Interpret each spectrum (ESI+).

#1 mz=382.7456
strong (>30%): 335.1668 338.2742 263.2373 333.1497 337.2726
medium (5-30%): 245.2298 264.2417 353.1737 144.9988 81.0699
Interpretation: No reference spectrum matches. Formula: undetermined. Low-mass fragments fit 81.0699 C6H9+. tR 6.5 min.

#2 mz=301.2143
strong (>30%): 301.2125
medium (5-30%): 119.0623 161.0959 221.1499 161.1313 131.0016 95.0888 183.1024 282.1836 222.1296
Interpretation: Best ion formula, uncertain: C18H30NaO2+. Another ion of the same compound would help confirm this. tR 6.5 min.

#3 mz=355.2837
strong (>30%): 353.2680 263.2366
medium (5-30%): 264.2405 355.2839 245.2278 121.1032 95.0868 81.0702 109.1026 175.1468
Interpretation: Composition C21H39O4+; not identified further. tR 6.6 min.

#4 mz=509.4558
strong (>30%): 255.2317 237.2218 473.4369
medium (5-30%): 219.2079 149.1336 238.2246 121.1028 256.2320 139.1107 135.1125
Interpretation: Composition C32H61O4+; not identified further. This scan alone may not settle the call. tR 6.7 min.
Peaks:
  473.4369: C32H57O2+
  255.2317: C16H31O2+
  237.2218: C16H29O+
  149.1336: C11H17+

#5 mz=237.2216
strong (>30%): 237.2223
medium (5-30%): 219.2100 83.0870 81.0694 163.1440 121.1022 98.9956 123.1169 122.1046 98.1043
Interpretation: Composition C16H29O+; not identified further. tR 6.7 min.

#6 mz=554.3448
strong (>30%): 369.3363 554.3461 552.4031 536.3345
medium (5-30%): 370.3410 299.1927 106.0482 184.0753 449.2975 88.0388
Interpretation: Likely the lipid LPS 20:0 (C26H52NO9P, [M+H]+). tR 6.7 min.
Peaks:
  554.3461: C26H53NO9P+ (precursor)
  536.3345: C26H51NO8P+
  369.3363: C23H45O3+
  184.0753: C12H10NO+
  88.0388: C3H6NO2+

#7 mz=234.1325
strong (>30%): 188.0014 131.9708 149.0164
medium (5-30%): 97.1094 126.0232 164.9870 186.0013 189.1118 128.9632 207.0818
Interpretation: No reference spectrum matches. Formula: undetermined. Neutral losses: CH3NO to 189.1118. tR 6.8 min.

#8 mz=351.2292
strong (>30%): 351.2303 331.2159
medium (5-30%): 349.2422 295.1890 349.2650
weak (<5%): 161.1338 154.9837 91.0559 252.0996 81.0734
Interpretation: Composition C22H32NaO2+; not identified further. Another ion of the same compound would help confirm this. tR 6.9 min.

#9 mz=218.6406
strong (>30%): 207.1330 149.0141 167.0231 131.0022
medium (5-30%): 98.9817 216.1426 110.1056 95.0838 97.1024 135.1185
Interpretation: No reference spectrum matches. Formula: undetermined. tR 7.0 min.

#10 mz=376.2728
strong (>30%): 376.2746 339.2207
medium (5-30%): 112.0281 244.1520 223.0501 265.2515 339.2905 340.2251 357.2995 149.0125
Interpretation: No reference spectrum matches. Formula: undetermined. tR 7.0 min.

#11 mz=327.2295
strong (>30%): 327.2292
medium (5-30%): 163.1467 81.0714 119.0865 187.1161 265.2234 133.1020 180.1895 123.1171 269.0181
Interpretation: Best ion formula, uncertain: C20H32NaO2+. tR 7.0 min.

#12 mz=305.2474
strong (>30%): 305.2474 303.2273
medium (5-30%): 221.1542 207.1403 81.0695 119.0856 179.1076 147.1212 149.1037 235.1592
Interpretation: Composition C20H33O2+; not identified further. tR 7.0 min.

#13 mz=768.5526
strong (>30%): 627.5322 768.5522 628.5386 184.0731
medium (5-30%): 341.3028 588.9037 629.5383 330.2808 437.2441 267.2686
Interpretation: Composition C43H79NO8P+; not identified further. tR 7.1 min.

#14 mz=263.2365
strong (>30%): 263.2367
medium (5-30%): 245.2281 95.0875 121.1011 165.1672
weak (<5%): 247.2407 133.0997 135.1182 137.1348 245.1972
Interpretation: Composition C18H31O+; not identified further. Possibly formed in the source. tR 7.1 min.

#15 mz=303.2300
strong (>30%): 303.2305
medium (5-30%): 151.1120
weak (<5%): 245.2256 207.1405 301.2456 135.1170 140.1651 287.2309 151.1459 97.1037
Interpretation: Best ion formula, uncertain: C18H32NaO2+. This scan alone may not settle the call. tR 7.2 min.

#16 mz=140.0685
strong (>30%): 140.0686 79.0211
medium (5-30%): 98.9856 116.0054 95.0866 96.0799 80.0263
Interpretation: Best ion formula, uncertain: C5H11NNaO2+. Another ion of the same compound would help confirm this. tR 7.2 min.

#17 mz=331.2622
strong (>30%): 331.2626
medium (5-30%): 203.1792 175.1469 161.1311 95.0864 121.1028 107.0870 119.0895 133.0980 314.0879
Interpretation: Composition C22H35O2+; not identified further. tR 7.3 min.

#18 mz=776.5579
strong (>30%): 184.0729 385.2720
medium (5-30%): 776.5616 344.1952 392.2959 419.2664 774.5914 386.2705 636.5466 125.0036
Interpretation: Best ion formula, uncertain: C45H79NO7P+. Likely class: Glycerophospholipids. tR 7.3 min.
Peaks:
  776.5616: C45H79NO7P+ (precursor)
  392.2959: C27H38NO+
  386.2705: C24H36NO3+
  385.2720: C18H42O6P+
  184.0729: C5H15NO4P+

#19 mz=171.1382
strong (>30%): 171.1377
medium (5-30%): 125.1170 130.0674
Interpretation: Best ion formula, uncertain: C10H19O2+. This scan alone may not settle the call. tR 7.3 min.

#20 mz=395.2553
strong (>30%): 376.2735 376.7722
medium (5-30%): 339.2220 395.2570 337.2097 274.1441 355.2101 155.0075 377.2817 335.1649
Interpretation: Best ion formula, uncertain: C24H36NaO3+. Another ion of the same compound would help confirm this. Much of the strong signal is not assigned to this ion. tR 7.3 min.

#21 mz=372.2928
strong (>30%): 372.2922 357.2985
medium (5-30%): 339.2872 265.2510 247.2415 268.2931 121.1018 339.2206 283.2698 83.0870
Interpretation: Best ion formula, uncertain: C21H42NO2S+. This spectrum alone may not be enough to confirm it. tR 7.4 min.

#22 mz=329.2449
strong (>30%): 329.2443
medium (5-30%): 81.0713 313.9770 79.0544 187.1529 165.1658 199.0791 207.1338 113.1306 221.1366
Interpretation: Composition C20H34NaO2+; not identified further. Another ion of the same compound would help confirm this. tR 7.6 min.

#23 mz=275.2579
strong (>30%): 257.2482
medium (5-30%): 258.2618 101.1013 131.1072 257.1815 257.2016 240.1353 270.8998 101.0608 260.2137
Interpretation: Best ion formula, uncertain: C16H35O3+. Possibly formed in the source. tR 7.7 min.
Peaks:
  257.2482: C16H33O2+
  131.1072: C7H15O2+
  101.0608: C5H9O2+

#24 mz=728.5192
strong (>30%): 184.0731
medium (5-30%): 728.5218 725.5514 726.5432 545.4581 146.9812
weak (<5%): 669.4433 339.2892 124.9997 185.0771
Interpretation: C40H75NO8P+; most likely C40H74NO8P as [M+H]+. No structure assigned. Likely class: Glycerophospholipids. tR 7.8 min.
Peaks:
  728.5218: C40H75NO8P+ (precursor)
  545.4581: C35H61O4+
  184.0731: C5H15NO4P+

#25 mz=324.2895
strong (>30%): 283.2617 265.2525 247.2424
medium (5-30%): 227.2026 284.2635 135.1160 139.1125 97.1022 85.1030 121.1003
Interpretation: Best ion formula, uncertain: C20H38NO2+. This scan alone may not settle the call. tR 8.0 min.

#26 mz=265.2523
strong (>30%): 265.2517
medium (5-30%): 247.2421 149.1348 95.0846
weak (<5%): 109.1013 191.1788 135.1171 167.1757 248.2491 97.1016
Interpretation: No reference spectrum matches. Formula: undetermined. Neutral losses: H2O to 247.2421. Low-mass fragments fit 135.1171 C10H15+, 109.1013 C8H13+, 97.1016 C7H13+. tR 8.0 min.

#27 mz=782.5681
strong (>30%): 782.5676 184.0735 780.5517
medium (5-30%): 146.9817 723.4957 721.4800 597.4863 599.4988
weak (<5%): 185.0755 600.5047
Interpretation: Best ion formula, uncertain: C42H82NNaO8P+. Likely class: Glycerophospholipids. tR 8.0 min.
Peaks:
  782.5676: C42H82NNaO8P+ (precursor)
  723.4957: C39H73NaO8P+
  146.9817: C2H5NaO4P+

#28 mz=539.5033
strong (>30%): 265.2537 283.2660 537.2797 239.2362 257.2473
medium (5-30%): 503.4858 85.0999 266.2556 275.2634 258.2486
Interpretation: Best ion formula, uncertain: C34H67O4+. tR 8.1 min.

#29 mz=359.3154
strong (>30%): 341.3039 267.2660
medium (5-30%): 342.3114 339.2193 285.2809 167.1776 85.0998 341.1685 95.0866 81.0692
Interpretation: Composition C21H43O4+; not identified further. tR 8.1 min.

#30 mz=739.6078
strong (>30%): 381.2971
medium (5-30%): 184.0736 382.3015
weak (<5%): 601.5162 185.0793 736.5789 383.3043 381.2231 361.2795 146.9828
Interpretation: Best ion formula, uncertain: C42H84NaO8+. Another ion of the same compound would help confirm this. tR 8.1 min.
Peaks:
  381.2971: C21H42NaO4+
  184.0736: C9H12O4+•

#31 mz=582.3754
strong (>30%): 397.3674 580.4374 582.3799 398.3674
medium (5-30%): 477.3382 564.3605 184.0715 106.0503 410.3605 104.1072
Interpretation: A weak lead: LPS 22:0, C28H56NO9P, [M+H]+. tR 8.2 min.
Peaks:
  582.3799: C28H57NO9P+ (precursor)
  397.3674: C25H49O3+
  106.0503: C3H8NO3+
  104.1072: C5H14NO+

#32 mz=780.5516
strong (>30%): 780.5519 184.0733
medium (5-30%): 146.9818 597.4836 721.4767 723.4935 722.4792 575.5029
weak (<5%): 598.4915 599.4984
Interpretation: Best ion formula, uncertain: C42H80NNaO8P+. Likely class: Glycerophospholipids. tR 8.2 min.
Peaks:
  723.4935: C39H73NaO8P+
  721.4767: C39H71NaO8P+
  146.9818: C2H5NaO4P+

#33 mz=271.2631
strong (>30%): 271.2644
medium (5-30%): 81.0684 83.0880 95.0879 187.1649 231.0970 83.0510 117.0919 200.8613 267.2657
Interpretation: Best ion formula, uncertain: C17H35O2+. tR 8.4 min.

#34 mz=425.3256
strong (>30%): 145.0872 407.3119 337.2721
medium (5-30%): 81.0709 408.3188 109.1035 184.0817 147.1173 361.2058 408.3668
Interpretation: Best ion formula, uncertain: C25H45O5+. tR 8.5 min.

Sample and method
Organism or sample type: Mus musculus
Mass spectrometer: maXis
Preparation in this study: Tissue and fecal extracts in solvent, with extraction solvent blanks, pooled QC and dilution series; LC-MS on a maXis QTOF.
Project: CalTech murine model autism study
